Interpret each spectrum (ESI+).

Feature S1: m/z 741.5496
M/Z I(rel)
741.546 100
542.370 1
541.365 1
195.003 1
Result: Ion formula probably C40H78NaO10+. This ion alone may not settle the call. Elutes at 759 s.

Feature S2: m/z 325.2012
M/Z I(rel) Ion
293.173 5 C17H25O4+ (CH4O lost)
269.137 15 C14H21O5+ (C4H8 lost)
237.111 100 C13H17O4+ (C5H12O lost)
209.116 45 C12H17O3+
Result: Likely formula C18H28O5 ([M+H]+, ion C18H29O5+). Elutes at 904 s.

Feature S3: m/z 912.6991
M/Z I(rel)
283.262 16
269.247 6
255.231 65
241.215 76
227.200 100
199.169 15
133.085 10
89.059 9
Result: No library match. No formula scored well. By mass alone: 89.059 C4H9O2+. Elutes at 747 s.

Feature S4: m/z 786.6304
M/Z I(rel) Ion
147.101 21 C7H15O3+
133.085 38
131.107 17 C7H15O2+
125.132 25 C9H17+
111.116 35 C8H15+
103.074 21 C5H11O2+
89.059 56
85.101 100 C6H13+
71.085 90 C5H11+
57.070 38 C4H9+
Result: Likely formula C41H84O12 ([M+NH4]+, ion C41H88NO12+). Class: Organooxygen compounds. Elutes at 667 s.
Ranked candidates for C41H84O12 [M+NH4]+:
CCCCCCCCCCCCOCC(C)OCC(C)OCC(C)OCC(C)OCC(C)OCC(C)OCC(C)OCCOCCOCCOCCO (in silico): 0.09
CCCCCCCCCCCCCCOCC(C)OCC(C)OCC(C)OCC(C)OCC(C)OCCOCCOCCOCCOCCOCCO: 0.07
CCCCCCCCCCCCCOCC(C)OCC(C)OCC(C)OCC(C)OCC(C)OCC(C)OCCOCCOCCOCCOCCO: 0.07
something else: 0.77

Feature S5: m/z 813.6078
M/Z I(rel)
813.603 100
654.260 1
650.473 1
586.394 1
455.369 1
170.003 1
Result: The ion is C44H86NaO11+. This ion alone may not settle the call. Elutes at 815 s.

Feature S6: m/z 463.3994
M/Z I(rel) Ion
125.132 21 C9H17+
111.116 28 C8H15+
103.075 21 C5H11O2+
97.100 18 C7H13+
89.059 16
85.101 97 C6H13+
71.085 100 C5H11+
69.069 19 C5H9+
59.049 12 C3H7O+
57.070 48 C4H9+
Result: Ion formula probably C26H55O6+. Elutes at 646 s.
Ranked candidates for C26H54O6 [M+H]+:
CCCCCCCCCCCCCOCC(C)OCC(C)OCC(C)OCCOCCO: 0.40
something else: 0.60

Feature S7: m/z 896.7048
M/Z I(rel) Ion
283.262 93 C18H35O2+
269.246 11 C17H33O2+
255.231 15 C16H31O2+
241.215 12 C15H29O2+
227.200 100 C14H27O2+
Result: [M+NH4]+ of C48H94O13; a weak lead is CCCCCCCCCCCCCCCC(=O)OCCOCCOCCOCCOCCOCCOCCOCCOCCOCCOC(=O)CCCCCCCCCCC or something close to it. Class: Glycerolipids. Elutes at 805 s.
Ranked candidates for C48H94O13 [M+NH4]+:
CCCCCCCCCCCCCCCC(=O)OCCOCCOCCOCCOCCOCCOCCOCCOCCOCCOC(=O)CCCCCCCCCCC: 0.58
something else: 0.42

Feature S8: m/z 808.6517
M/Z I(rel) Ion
283.262 100 C18H35O2+
227.200 98 C14H27O2+
Result: Likely CCCCCCCCCCCCCCCC(=O)OCCOCCOCCOCCOCCOCCOCCOCCOC(=O)CCCCCCCCCCC or a close isomer (C44H86O11, [M+NH4]+). Elutes at 817 s.
Ranked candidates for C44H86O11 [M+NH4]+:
CCCCCCCCCCCCCCCC(=O)OCCOCCOCCOCCOCCOCCOCCOCCOC(=O)CCCCCCCCCCC: 0.77
something else: 0.23

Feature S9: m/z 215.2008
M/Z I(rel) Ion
215.199 100 C13H27O2+ precursor
187.112 6
187.077 4
173.096 5
172.197 3
149.986 3
117.091 11 C6H13O2+ (C7H14 lost)
103.075 18 C5H11O2+
83.085 3 C6H11+
77.898 3
Result: [M+H]+ of C13H26O2; a weak lead is Methyl laurate, CCCCCCCCCCCC(=O)OC or something close to it. Elutes at 930 s.
Ranked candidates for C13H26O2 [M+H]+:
Methyl laurate, CCCCCCCCCCCC(=O)OC: 0.52
Decanal propyleneglycol acetal, CCCCCCCCCC1OCC(C)O1: 0.04
Undecyl acetate, CCCCCCCCCCCOC(C)=O: 0.04
Octyl isovalerate, CCCCCCCCOC(=O)CC(C)C: 0.03
something else: 0.37

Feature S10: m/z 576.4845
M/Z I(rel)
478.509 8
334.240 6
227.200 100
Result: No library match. Tentative formulas, best first: C32H66NO7+ (54% of fragment height). Elutes at 733 s.

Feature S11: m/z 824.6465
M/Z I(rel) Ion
283.262 14 C18H35O2+
269.247 6 C17H33O2+
255.231 86 C16H31O2+
241.215 55 C15H29O2+
227.200 100 C14H27O2+
199.168 12 C12H23O2+
133.085 4
89.059 5
Result: Ion formula probably C44H90NO12+. Elutes at 754 s.
Ranked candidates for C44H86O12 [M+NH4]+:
CCCCCCCCCCCCCC(=O)OCCOCCOCCOCCOCCOCCOCCOCCOCCOC(=O)CCCCCCCCCCC (in silico): 0.22
something else: 0.78

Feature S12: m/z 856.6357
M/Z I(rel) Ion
337.309 100 C22H41O2+
227.200 10 C14H27O2+
225.184 6 C14H25O2+
133.085 11
89.059 11 C4H9O2+
Result: Likely CCCCCCCCCCCC(=O)OCCOCCOCCOCCOCCOCCOCCOCCOCCOCCOCCOC(=O)CCCCCCCCC or a close isomer (C44H86O14, [M+NH4]+). This scan alone may not settle the call. Elutes at 671 s.
Ranked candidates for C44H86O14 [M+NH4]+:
CCCCCCCCCCCC(=O)OCCOCCOCCOCCOCCOCCOCCOCCOCCOCCOCCOC(=O)CCCCCCCCC: 0.71
something else: 0.29

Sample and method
Source given for the study: environmental samples
Instrument: LTQ Orbitrap Elite
Setting: surf zone
Method: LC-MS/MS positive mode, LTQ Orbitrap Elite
Material: seawater or river water
Extract: PPL solid-phase extraction
Latitude and longitude as deposited: 32.63 N, 117.14 W
Study: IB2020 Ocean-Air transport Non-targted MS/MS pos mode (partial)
